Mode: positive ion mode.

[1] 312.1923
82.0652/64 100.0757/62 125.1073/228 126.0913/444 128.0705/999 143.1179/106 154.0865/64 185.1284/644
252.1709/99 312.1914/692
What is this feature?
By mass alone: 154.0865 C8H12NO2+, 143.1179 C7H15N2O+, 128.0705 C6H10NO2+, 126.0913 C7H12NO+, 125.1073 C7H13N2+, 100.0757 C5H10NO+, 82.0652 C5H8N+. Tentative formulas, best first: C15H26N3O4+ 0.46. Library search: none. Elutes at 34 s.

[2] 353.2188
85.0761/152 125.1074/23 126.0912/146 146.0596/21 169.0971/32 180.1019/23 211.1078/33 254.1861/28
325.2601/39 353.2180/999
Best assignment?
Tentative formulas, best first: C17H29N4O4+ 0.72. The first would be C17H28N4O4 as [M+H]+. If C17H29N4O4+: fragments: 254.1861 C13H24N3O2+, 211.1078 C10H15N2O3+, 180.1019 C10H14NO2+, 169.0971 C8H13N2O2+, 146.0596 C9H8NO+, 126.0912 C7H12NO+, 125.1074 C7H13N2+, 85.0761 C4H9N2+. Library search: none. Elutes at 31 s.

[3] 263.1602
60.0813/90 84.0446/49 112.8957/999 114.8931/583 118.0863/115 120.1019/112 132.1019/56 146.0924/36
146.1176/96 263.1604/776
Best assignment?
Ion formula probably C11H23N2O5+. This ion alone may not settle the call. Some main peaks are unassigned, so the spectrum may be mixed. Elutes at 15 s.

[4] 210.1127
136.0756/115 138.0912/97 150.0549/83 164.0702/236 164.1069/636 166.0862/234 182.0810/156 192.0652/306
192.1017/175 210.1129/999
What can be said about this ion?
Ion C11H16NO3+, likely [M+H]+ of C11H15NO3; structure open. Elutes at 30 s.
Peak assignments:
m/z 210.1129 C11H16NO3+ (precursor)
m/z 192.1017 C11H14NO2+
m/z 182.0810 C9H12NO3+
m/z 166.0862 C9H12NO2+
m/z 164.1069 C10H14NO+
m/z 164.0702 C9H10NO2+
m/z 150.0549 C8H8NO2+
m/z 138.0912 C8H12NO+
m/z 136.0756 C8H10NO+

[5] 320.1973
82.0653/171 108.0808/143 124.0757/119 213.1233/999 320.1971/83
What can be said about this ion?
By mass alone: 124.0757 C7H10NO+, 108.0808 C7H10N+, 82.0653 C5H8N+. Tentative formulas, best first: C17H26N3O3+ 0.45. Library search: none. Elutes at 30 s.

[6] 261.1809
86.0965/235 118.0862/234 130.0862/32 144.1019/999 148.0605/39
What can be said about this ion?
Ion formula probably C12H25N2O4+. Elutes at 23 s.
Peak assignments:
m/z 144.1019 C7H14NO2+
m/z 118.0862 C5H12NO2+
m/z 86.0965 C5H12N+

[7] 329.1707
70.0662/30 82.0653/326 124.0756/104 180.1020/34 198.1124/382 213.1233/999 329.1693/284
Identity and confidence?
Ion formula probably C15H25N2O6+. This scan alone may not settle the call. Elutes at 34 s.
Peak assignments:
m/z 329.1693 C15H25N2O6+ (precursor)
m/z 213.1233 C10H17N2O3+
m/z 198.1124 C10H16NO3+
m/z 124.0756 C7H10NO+
m/z 82.0653 C5H8N+

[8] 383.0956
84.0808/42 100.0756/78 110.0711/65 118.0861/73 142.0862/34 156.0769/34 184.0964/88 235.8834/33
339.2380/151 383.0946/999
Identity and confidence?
By mass alone: 156.0769 C6H10N3O2+, 142.0862 C7H12NO2+, 118.0861 C5H12NO2+, 110.0711 C5H8N3+, 100.0756 C5H10NO+, 84.0808 C5H10N+. No formula scored well. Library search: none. Elutes at 22 s.

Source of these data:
Source given for the study: environmental samples
Acquired on: Q Exactive
Preparation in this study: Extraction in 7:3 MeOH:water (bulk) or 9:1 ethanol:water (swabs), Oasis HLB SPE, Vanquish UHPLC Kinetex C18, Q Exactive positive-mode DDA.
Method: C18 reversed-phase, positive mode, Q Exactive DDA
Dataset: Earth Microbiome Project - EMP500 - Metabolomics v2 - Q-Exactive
